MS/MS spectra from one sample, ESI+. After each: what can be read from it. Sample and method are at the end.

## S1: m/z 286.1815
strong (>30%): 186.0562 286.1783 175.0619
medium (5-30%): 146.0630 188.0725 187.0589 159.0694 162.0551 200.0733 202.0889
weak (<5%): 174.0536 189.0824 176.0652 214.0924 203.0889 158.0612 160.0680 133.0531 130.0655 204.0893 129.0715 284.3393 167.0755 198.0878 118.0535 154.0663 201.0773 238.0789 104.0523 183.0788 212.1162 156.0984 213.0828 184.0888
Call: Probably not a sample metabolite as such: calcium adduct ion, CaC15H29NNa+. RT 6.8 min.

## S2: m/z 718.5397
strong (>30%): 577.5160 [C37H69O4+ loss of C2H8NO4P]
medium (5-30%): 578.5225 [C33H73NO4P+ loss of C6H4O4] 339.2918 265.2553 [C18H33O+] 575.5039 [C37H67O4+ loss of C2H10NO4P] 260.1561 579.5351 [C37H71O4+ loss of C2H6NO4P] 286.1805 313.2740 [C19H37O3+] 311.2711 [C23H35+] 97.1015 [C7H13+] 236.0865 663.9189 341.2437 427.3907 287.1950 247.2431 [C18H31+] 332.3303 [C23H42N+] 123.1170 [C9H15+] 239.2495 361.2633 394.2843 121.1026 [C9H13+] 135.1222 149.1301 449.3694 322.3093 [C21H40NO+] 367.2730 282.2706 403.3217 576.5043
weak (<5%): 416.3153 449.2343 [C21H38O8P+] 240.2475 289.2077 685.4749
Call: C39H77NO8P+; most likely C39H76NO8P as [M+H]+. No structure assigned. RT 6.9 min.

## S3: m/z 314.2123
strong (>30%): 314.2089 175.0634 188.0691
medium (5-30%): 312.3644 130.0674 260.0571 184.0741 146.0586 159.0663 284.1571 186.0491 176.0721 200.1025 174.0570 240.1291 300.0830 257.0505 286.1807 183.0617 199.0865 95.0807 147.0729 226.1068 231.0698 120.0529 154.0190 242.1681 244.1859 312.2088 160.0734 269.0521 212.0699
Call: C20H28NO2+; most likely C20H27NO2 as [M+H]+. No structure assigned. RT 7.0 min.

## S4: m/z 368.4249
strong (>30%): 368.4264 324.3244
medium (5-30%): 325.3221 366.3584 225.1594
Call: Best ion formula, uncertain: C25H54N+. A better scan would help confirm this. RT 6.8 min.

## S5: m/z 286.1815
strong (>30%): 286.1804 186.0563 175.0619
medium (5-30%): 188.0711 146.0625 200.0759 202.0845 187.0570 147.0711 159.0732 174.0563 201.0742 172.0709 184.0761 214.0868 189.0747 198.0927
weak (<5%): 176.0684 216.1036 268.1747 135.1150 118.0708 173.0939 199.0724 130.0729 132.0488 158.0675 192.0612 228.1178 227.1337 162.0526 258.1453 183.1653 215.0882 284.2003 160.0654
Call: Probably not a sample metabolite as such: calcium adduct ion, CaC15H29NNa+. RT 7.0 min.

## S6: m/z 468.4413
strong (>30%): 368.3508 [C23H46NO2+ loss of C6H12O] 311.2940 [C20H39O2+ loss of C9H19NO] 468.4348
medium (5-30%): 369.3579 102.0917 [C5H12NO+] 328.3216 [C20H42NO2+ loss of C9H16O] 412.3794 [C25H50NO3+ loss of C4H8] 313.2990 304.1937 259.1807 426.2851 195.0674 427.2990 330.3235 424.3264 421.3119
Call: Tentatively CCCCCCCCCCCCCCCCCC(=O)OCCN1C(C)(C)CC(O)CC1(C)C or a related isomer (C29H57NO3, [M+H]+). RT 7.0 min.
Candidates for C29H57NO3 [M+H]+, with the chance of each: CCCCCCCCCCCCCCCCCC(=O)OCCN1C(C)(C)CC(O)CC1(C)C: 0.59; something else: 0.41

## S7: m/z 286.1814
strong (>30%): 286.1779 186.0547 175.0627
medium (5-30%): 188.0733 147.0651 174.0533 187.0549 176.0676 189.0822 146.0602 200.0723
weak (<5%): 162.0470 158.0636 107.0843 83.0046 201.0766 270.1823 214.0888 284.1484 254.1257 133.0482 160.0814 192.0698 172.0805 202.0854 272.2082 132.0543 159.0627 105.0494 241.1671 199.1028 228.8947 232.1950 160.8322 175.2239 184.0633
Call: Probably not a sample metabolite as such: calcium adduct ion, CaC15H29NNa+. RT 6.9 min.

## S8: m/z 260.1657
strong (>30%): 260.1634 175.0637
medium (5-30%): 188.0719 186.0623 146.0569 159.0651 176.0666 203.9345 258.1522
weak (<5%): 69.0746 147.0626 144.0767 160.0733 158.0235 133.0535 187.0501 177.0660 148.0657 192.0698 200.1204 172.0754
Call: Best ion formula, uncertain: C16H22NO2+. A better scan would help confirm this. RT 6.9 min.

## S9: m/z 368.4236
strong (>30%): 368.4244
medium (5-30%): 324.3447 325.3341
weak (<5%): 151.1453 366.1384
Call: Best ion formula, uncertain: C25H54N+. RT 6.9 min.

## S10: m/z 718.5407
strong (>30%): 577.5142
medium (5-30%): 578.5278 [C33H73NO4P+ loss of C6H4O4] 83.0860 [C6H11+] 265.2544 [C18H33O+] 239.2354 [C16H31O+] 339.2943 97.0987 576.4810 575.5141 [C34H72O4P+ loss of C5H5NO4] 309.2950 312.1827 [C16H26NO5+] 313.2700 [C19H37O3+] 95.0869 [C7H11+] 109.1024 [C8H13+] 260.1604 388.2325 111.0851 379.8137 221.2355 340.3023 [C24H38N+] 308.2870 235.2157 276.1555 580.5705 579.5073 [C33H72O5P+ loss of C6H5NO3]
weak (<5%): 311.2824 287.1734 263.2082 315.2535 [C18H35O4+] 406.3228 419.4164 517.9733 342.2570 702.4844
Call: C39H77NO8P+; most likely C39H76NO8P as [M+H]+. No structure assigned. RT 6.9 min.

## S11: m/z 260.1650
strong (>30%): 260.1657 [C16H22NO2+ (precursor)] 175.0635
medium (5-30%): 186.0592 258.1486 188.0750 159.0672 147.0684 189.0760 146.0593 [C9H8NO+ loss of C7H14O]
weak (<5%): 174.0576 133.0485 176.0700 [C10H10NO2+ loss of C6H12] 202.0787 142.0718 162.0393 201.0778 186.1276 [C13H16N+ loss of C3H6O2] 172.0725 173.0773 134.0429 158.0559 242.1585 157.0558 234.0835
Call: C16H22NO2+; most likely C16H21NO2 as [M+H]+. No structure assigned. RT 7.1 min.
Candidates for C16H21NO2 [M+H]+, with the chance of each: 2-heptyl-3-hydroxy-4(1H)-Quinolone, CCCCCCCc1nc2ccccc2c(O)c1O: 0.38; something else: 0.62

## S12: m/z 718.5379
strong (>30%): 577.5174 [C37H69O4+ loss of C2H8NO4P] 578.5161 [C36H68NO4+ loss of C3H9O4P]
medium (5-30%): 575.4848 579.5271 576.5145 81.0708 [C6H9+] 186.0578 265.2529 [C18H33O+] 111.1120 314.2247 321.3147 [C22H41O+] 340.2908 155.1761 239.2374 [C16H31O+] 123.1171 [C9H15+] 191.1787 [C14H23+] 454.3015 247.2433 [C18H31+] 282.2742 308.2935 [C20H38NO+] 375.3303 552.5206 289.2079 390.2825 485.3841 109.0989 237.2241 312.2730 329.2353 715.5364 135.1223 260.1664 [C16H22NO2+] 95.0745 386.3135 532.5673 573.5886
Call: C39H77NO8P+; most likely C39H76NO8P as [M+H]+. No structure assigned. RT 7.0 min.

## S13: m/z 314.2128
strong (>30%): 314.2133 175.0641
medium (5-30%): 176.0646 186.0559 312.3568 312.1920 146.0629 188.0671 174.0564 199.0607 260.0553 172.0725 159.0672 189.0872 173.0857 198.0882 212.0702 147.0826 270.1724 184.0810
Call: Best ion formula, uncertain: C20H28NO2+. A better scan would help confirm this. RT 7.1 min.

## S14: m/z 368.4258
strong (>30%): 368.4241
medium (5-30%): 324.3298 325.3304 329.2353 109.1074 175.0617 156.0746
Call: Best ion formula, uncertain: C25H54N+. A better scan would help confirm this. RT 7.0 min.

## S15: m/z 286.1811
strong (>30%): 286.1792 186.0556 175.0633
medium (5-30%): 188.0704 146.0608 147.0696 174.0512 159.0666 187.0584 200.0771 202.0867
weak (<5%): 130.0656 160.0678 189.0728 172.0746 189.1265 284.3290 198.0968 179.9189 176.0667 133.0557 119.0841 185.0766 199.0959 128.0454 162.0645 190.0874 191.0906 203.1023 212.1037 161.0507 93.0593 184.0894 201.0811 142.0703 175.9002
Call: Probably not a sample metabolite as such: calcium adduct ion, CaC15H29NNa+. RT 7.0 min.

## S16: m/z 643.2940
strong (>30%): 643.2881 [C33H50NaO7P2+ (precursor)]
medium (5-30%): 260.1659 283.2662 [C18H35O2+] 261.1753 286.1701 275.1822 443.2431 551.4127 209.1286 641.5615 222.8980 150.1205 288.2037 377.2099 235.1280 [C12H20NaO3+] 512.2019
weak (<5%): 107.0449 [C5H8NaO+] 250.1891 285.2758 [C18H37O2+] 287.1846 274.1892 577.3351 606.9268 277.1631 271.1999 409.1678 574.7955 309.1273
Call: Best ion formula, uncertain: C33H50NaO7P2+. This ion alone may not settle the call. RT 7.1 min.

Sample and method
Organism: Pseudomonas aeruginosa
Mass spectrometer: microTOF LC
Strain: PA14
Extract: ethyl acetate/methanol
Genotype: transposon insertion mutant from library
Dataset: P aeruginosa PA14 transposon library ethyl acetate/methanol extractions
Keywords: proteomics
Repository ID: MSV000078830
